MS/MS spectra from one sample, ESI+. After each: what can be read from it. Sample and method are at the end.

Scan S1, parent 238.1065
m=81.070 i=4
m=95.049 i=5 "C6H7O+ (C6H9NO3 lost)"
m=99.044 i=5 "C5H7O2+ (C7H9NO2 lost)"
m=125.023 i=4 "C6H5O3+ (C6H11NO lost)"
m=125.060 i=4 "C7H9O2+ (C5H7NO2 lost)"
m=131.073 i=10 "C9H9N+•"
m=133.065 i=3
m=134.060 i=3
m=137.060 i=7 "C8H9O2+ (C4H7NO2 lost)"
m=139.039 i=5 "C7H7O3+ (C5H9NO lost)"
m=142.050 i=4
m=153.055 i=4 "C8H9O3+ (C4H7NO lost)"
m=153.091 i=9 "C9H13O2+ (C3H3NO2 lost)"
m=161.059 i=5 "C10H9O2+ (C2H7NO2 lost)"
m=165.066 i=27
m=166.069 i=4
m=173.083 i=4
m=177.066 i=7
m=179.070 i=3
m=181.086 i=6 "C10H13O3+ (C2H3NO lost)"
m=195.077 i=15
m=196.080 i=3
m=196.097 i=3
m=197.081 i=24 "C10H13O4+ (C2H3N lost)"
m=198.112 i=100
m=221.080 i=5 "C12H13O4+ (NH3 lost)"
m=238.107 i=8 "C12H16NO4+ (precursor)"
Result: Ion formula probably C12H16NO4+. Confidence 0.64. RT 1.2 min.

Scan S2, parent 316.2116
m=84.081 i=2
m=85.065 i=2 "C5H9O+"
m=102.091 i=3 "C5H12NO+"
m=115.039 i=2 "C5H7O3+"
m=123.117 i=2 "C9H15+ (C7H15NO5 lost)"
m=159.065 i=8 "C7H11O4+ (C9H19NO lost)"
m=176.092 i=10 "C7H14NO4+ (C9H16O lost)"
m=216.123 i=38 "C10H18NO4+ (C6H12O lost)"
m=217.126 i=2
m=316.211 i=100 "C16H30NO5+ (precursor)"
Result: [M+H]+ of C16H29NO5; best candidate, uncertain: COC(=O)CCC(=O)OCCN1C(C)(C)CC(O)CC1(C)C. Confidence 0.66. RT 1.3 min.
Chance of each structure for C16H29NO5 [M+H]+: COC(=O)CCC(=O)OCCN1C(C)(C)CC(O)CC1(C)C, p=66% | C=C(CC(=O)OC)OOCCN1C(C)(C)CC(O)CC1(C)C, p=6% | COC(=O)CCC(=O)OCCN1C(C)(C)CCC(O)C1(C)C, p=3% | not listed, p=25%

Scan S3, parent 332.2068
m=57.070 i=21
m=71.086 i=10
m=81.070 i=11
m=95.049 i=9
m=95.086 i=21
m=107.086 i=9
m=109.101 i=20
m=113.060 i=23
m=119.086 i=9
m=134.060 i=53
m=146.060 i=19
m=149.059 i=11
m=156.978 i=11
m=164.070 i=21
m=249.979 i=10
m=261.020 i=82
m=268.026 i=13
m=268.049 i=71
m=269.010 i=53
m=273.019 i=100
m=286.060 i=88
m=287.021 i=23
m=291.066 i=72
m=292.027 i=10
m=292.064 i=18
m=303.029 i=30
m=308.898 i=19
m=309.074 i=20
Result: Ion formula probably C16H30NO6+. This scan alone may not settle the call. Some main peaks are unassigned, so the spectrum may be mixed. RT 1.3 min.

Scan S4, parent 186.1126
m=57.070 i=100 "C4H9+ (C5H7NO3 lost)"
m=67.054 i=12 "C5H7+ (C4H9NO3 lost)"
m=69.070 i=4 "C5H9+ (C4H7NO3 lost)"
m=70.065 i=5 "C4H8N+ (C5H8O3 lost)"
m=79.054 i=7 "C6H7+ (C3H9NO3 lost)"
m=81.070 i=38 "C6H9+ (C3H7NO3 lost)"
m=82.073 i=4
m=85.028 i=51 "C4H5O2+ (C5H11NO lost)"
m=85.065 i=11 "C5H9O+ (C4H7NO2 lost)"
m=93.070 i=12 "C7H9+ (C2H7NO3 lost)"
m=95.085 i=7 "C7H11+ (C2H5NO3 lost)"
m=102.055 i=83 "C4H8NO2+ (C5H8O lost)"
m=102.091 i=93 "C5H12NO+ (C4H4O2 lost)"
m=103.095 i=4
m=107.085 i=4 "C8H11+ (CH5NO3 lost)"
m=121.101 i=32
m=122.104 i=7
m=123.080 i=8 "C8H11O+ (CH5NO2 lost)"
m=123.117 i=11
m=125.060 i=6 "C7H9O2+ (C2H7NO lost)"
m=126.063 i=4
m=139.075 i=4 "C8H11O2+ (CH5NO lost)"
m=139.112 i=5
m=140.079 i=5
m=149.096 i=7
m=167.107 i=19
m=168.111 i=4
m=169.050 i=4
Result: C9H16NO3+; most likely C9H15NO3 as [M+H]+. No structure assigned. Confidence 0.83. RT 1.2 min.
Chance of each structure for C9H15NO3 [M+H]+: CC(=O)CC(=O)NC(=O)CC(C)C (in silico), p=7% | 2-methyl-N-(3-oxobutanoyl)butanamide, CCC(C)C(=O)NC(=O)CC(C)=O, p=6% | N-(3-oxobutanoyl)pentanamide, CCCCC(=O)NC(=O)CC(C)=O, p=4% | not listed, p=83%

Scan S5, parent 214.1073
m=57.070 i=9 "C4H9+ (C6H7NO4 lost)"
m=85.065 i=6 "C5H9O+ (C5H7NO3 lost)"
m=86.096 i=12 "C5H12N+ (C5H4O4 lost)"
m=109.052 i=6
m=149.940 i=7
m=151.073 i=9
m=155.040 i=9
m=157.019 i=4
m=172.043 i=21
m=172.097 i=100 "C8H14NO3+ (C2H2O lost)"
m=173.100 i=4
m=197.050 i=5
m=214.107 i=23 "C10H16NO4+ (precursor)"
Result: C10H16NO4+; most likely C10H15NO4 as [M+H]+. No structure assigned. Confidence 0.75. RT 1.1 min.

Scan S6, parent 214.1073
m=57.070 i=10 "C4H9+ (C6H7NO4 lost)"
m=85.065 i=7 "C5H9O+ (C5H7NO3 lost)"
m=86.096 i=12 "C5H12N+ (C5H4O4 lost)"
m=149.940 i=7
m=151.073 i=12
m=154.032 i=7
m=154.086 i=3
m=172.043 i=15
m=172.097 i=100 "C8H14NO3+ (C2H2O lost)"
m=173.100 i=4
m=214.107 i=24 "C10H16NO4+ (precursor)"
Result: C10H16NO4+; most likely C10H15NO4 as [M+H]+. No structure assigned. Confidence 0.76. RT 1.3 min.

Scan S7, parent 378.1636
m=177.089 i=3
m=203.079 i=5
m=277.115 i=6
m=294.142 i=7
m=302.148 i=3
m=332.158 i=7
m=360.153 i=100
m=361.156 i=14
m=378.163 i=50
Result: Mass differences fit H2O to 360.153. Tentative formulas, best first: C16H25N3NaO6+, score 0.79. If right, neutral C16H25N3O6, [M+Na]+. Assuming C16H25N3NaO6+: main product ions: 360.153 C16H23N3NaO5+, 332.158 C15H23N3NaO4+, 294.142 C12H21N3NaO4+, 277.115 C12H18N2NaO4+, 203.079 C9H12N2NaO2+. RT 1.2 min.

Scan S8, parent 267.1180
m=57.070 i=5 "C4H9+"
m=67.054 i=4
m=69.070 i=6
m=71.086 i=3
m=81.070 i=7
m=93.070 i=4
m=95.085 i=7
m=109.101 i=4
m=136.062 i=27 "C5H6N5+ (C3H10NNaO3 lost)"
m=169.081 i=4
m=175.070 i=8
m=205.081 i=100 "C6H10N6NaO+ (C2H6O2 lost)"
m=206.084 i=3
m=216.891 i=7
m=234.902 i=4
m=237.107 i=19 "C7H14N6NaO2+ (CH2O lost)"
m=244.040 i=3
m=244.886 i=10
m=245.047 i=5
Result: Ion formula probably C8H16N6NaO3+. This scan alone may not settle the call. Confidence 0.72. RT 1.2 min.
Chance of each structure for C8H16N6O3 [M+Na]+: COCN(COC)c1nc(N)nc(NCO)n1, p=29% | COCNc1nc(NCO)nc(NCOC)n1, p=6% | COCNc1nc(N)nc(N(CO)COC)n1, p=3% | not listed, p=62%

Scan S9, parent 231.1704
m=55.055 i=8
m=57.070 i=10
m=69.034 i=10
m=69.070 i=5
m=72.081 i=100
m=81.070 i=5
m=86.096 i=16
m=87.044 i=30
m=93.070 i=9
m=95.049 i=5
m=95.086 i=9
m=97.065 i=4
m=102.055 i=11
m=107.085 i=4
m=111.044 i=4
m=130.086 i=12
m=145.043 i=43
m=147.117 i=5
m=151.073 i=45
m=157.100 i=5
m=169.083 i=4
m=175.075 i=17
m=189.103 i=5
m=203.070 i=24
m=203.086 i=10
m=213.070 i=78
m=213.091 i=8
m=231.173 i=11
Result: Composition C11H23N2O3+; not identified further. This scan alone may not settle the call. RT 1.3 min.

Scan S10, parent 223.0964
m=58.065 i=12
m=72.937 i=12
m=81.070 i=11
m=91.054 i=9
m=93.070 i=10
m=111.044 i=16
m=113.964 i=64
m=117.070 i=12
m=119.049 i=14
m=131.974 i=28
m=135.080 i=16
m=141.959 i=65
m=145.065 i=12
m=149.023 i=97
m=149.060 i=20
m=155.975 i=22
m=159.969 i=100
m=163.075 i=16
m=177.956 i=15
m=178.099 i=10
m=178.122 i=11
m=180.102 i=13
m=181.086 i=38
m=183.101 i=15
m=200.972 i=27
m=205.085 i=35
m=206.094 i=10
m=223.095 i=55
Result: Mass differences fit H2O to 205.085, C2H2O to 181.086, C2H4O2 to 163.075. By mass alone: 135.080 C9H11O+, 117.070 C9H9+, 111.044 C6H7O2+, 93.070 C7H9+, 91.054 C7H7+, 81.070 C6H9+, 58.065 C3H8N+. RT 1.1 min.

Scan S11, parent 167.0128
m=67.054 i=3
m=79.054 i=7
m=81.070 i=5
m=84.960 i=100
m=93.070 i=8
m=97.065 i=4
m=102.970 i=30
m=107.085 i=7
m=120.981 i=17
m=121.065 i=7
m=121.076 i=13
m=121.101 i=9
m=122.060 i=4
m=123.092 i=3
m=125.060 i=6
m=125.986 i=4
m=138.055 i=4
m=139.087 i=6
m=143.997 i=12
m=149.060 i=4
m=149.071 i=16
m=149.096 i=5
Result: Reads as calcium adduct ion (CaC5H7N2O2+). This scan alone may not settle the call. Confidence 0.82. RT 1.2 min.

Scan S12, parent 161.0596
m=55.018 i=5 "C3H3O+ (C7H6O lost)"
m=69.070 i=4
m=72.081 i=6
m=79.054 i=7 "C6H7+ (C4H2O2 lost)"
m=84.960 i=10
m=91.054 i=9 "C7H7+ (C3H2O2 lost)"
m=100.075 i=3
m=103.054 i=4 "C8H7+ (C2H2O2 lost)"
m=105.070 i=81 "C8H9+ (C2O2 lost)"
m=106.073 i=4
m=114.091 i=4
m=114.971 i=5
m=115.054 i=11 "C9H7+ (CH2O2 lost)"
m=117.070 i=9 "C9H9+ (CO2 lost)"
m=118.065 i=3
m=119.049 i=9 "C8H7O+ (C2H2O lost)"
m=119.085 i=6
m=133.065 i=67 "C9H9O+ (CO lost)"
m=133.101 i=6
m=134.060 i=6
m=134.068 i=4
m=137.987 i=21
m=138.034 i=14
m=138.986 i=14
m=143.049 i=3 "C10H7O+ (H2O lost)"
m=144.081 i=82
m=145.084 i=5
m=161.060 i=100 "C10H9O2+ (precursor)"
Result: Composition C10H9O2+; not identified further. This scan alone may not settle the call. Confidence 0.98. RT 1.1 min.

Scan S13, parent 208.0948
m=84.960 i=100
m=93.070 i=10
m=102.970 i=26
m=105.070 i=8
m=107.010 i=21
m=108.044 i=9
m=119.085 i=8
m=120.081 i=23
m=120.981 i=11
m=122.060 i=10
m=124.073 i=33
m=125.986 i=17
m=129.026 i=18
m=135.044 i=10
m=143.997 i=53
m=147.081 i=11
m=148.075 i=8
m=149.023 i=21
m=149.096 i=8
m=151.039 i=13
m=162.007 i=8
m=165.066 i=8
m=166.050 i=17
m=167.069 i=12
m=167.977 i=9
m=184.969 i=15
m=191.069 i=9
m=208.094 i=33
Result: Ion formula probably C9H15NNaO3+. This ion alone may not settle the call. Some main peaks are unassigned, so the spectrum may be mixed. RT 1.2 min.

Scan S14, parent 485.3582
m=84.081 i=3
m=102.091 i=100 "C5H12NO+"
m=123.117 i=8 "C9H15+"
m=128.107 i=6 "C7H14NO+"
m=184.170 i=13 "C11H22NO+ (piece *C1CC(C)(C)N(CCO)C(C)(C)C1)"
m=302.196 i=11 "C15H28NO5+ (piece *OC(=O)CCC(=O)OC1CC(C)(C)N(CCO)C(C)(C)C1)"
m=485.359 i=92 "C26H49N2O6+ (precursor)"
Result: Likely CC1(C)CC(OC(=O)CCC(=O)OC2CC(C)(C)N(CCO)C(C)(C)C2)CC(C)(C)N1CCO (C26H48N2O6, [M+H]+). Confidence 0.72. RT 1.3 min.
Chance of each structure for C26H48N2O6 [M+H]+: CC1(C)CC(OC(=O)CCC(=O)OC2CC(C)(C)N(CCO)C(C)(C)C2)CC(C)(C)N1CCO, p=72% | CCON1C(C)(C)CC(OC(=O)CCC(=O)OC2CC(C)(C)N(OCC)C(C)(C)C2)CC1(C)C, p=4% | not listed, p=24%

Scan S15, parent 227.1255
m=81.070 i=4
m=95.086 i=4
m=100.112 i=4
m=107.085 i=4
m=121.101 i=3
m=128.951 i=4
m=135.117 i=3
m=146.961 i=4
m=149.096 i=3
m=151.073 i=67 "C7H12NaO2+ (C3H8O2 lost)"
m=163.073 i=13
m=163.112 i=4
m=163.940 i=12
m=165.088 i=100 "C8H14NaO2+ (C2H6O2 lost)"
m=166.093 i=4
m=167.070 i=11
m=167.107 i=4 "C10H15O2+ (H5NaO2 lost)"
m=181.951 i=11
m=186.058 i=7
m=186.956 i=7
m=195.099 i=30 "C9H16NaO3+ (CH4O lost)"
m=197.114 i=3
m=209.116 i=9
m=227.124 i=9 "C10H20NaO4+ (precursor)"
Result: Ion formula probably C10H20NaO4+. This spectrum alone may not be enough to confirm it. Confidence 0.65. RT 1.2 min.

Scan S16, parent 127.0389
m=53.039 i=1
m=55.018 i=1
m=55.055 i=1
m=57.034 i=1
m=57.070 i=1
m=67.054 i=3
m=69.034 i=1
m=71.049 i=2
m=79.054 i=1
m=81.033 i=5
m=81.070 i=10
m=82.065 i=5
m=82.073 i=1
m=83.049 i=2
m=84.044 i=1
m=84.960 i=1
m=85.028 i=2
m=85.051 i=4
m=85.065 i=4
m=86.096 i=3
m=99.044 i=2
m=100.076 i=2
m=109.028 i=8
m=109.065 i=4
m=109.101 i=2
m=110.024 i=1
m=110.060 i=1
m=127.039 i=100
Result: Mass differences fit H2O to 109.028, CO to 99.044, C2H2O to 85.028, CH2O2 to 81.033. By mass alone: 109.028 C6H5O2+, 99.044 C5H7O2+, 85.028 C4H5O2+, 83.049 C5H7O+, 81.033 C5H5O+, 79.054 C6H7+, 71.049 C4H7O+, 69.034 C4H5O+, 67.054 C5H7+, 57.034 C3H5O+, 55.055 C4H7+, 55.018 C3H3O+, 53.039 C4H5+. RT 1.1 min.

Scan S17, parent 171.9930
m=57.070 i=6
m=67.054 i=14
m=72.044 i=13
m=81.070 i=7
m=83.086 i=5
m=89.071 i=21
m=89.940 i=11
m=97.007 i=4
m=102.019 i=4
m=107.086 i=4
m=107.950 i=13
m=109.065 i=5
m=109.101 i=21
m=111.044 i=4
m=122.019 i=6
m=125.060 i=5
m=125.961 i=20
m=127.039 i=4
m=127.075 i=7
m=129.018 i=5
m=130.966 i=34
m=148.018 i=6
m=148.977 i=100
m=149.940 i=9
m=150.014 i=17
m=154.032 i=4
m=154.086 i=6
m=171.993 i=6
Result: Reads as iron adduct ion (FeC4H8N2O2+). This scan alone may not settle the call. Confidence 0.92. RT 1.2 min.

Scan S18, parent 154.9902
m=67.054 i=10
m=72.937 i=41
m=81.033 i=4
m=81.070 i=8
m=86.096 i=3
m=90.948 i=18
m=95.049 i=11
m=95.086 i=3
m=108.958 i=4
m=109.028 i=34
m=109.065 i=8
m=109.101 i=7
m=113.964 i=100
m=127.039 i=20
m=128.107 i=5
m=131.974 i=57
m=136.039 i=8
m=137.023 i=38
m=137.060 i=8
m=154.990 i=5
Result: Reads as iron adduct ion (FeC4H7N2O+). Confidence 0.93. RT 1.1 min.

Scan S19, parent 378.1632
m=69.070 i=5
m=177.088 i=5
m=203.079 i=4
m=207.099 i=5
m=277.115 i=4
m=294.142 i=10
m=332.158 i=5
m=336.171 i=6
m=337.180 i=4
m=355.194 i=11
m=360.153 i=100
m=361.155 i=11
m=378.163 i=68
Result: Mass differences fit H2O to 360.153. Tentative formulas, best first: C16H25N3NaO6+, score 0.77. If right, neutral C16H25N3O6, [M+Na]+. Assuming C16H25N3NaO6+: assigned ions: 360.153 C16H23N3NaO5+, 332.158 C15H23N3NaO4+, 294.142 C12H21N3NaO4+, 277.115 C12H18N2NaO4+, 207.099 C10H16NaO3+, 203.079 C9H12N2NaO2+, 177.088 C9H14NaO2+, 69.070 C5H9+. RT 1.1 min.

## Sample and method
Source: Alternaria
Mass spectrometer: Q Exactive
Material: fungal culture extract
Time: 3 weeks
Method: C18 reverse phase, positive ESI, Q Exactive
Extract: ethyl acetate
Project: Chemical and Genetic Fungal Diversity
Tags: LCMS, ALTERNARIA
MassIVE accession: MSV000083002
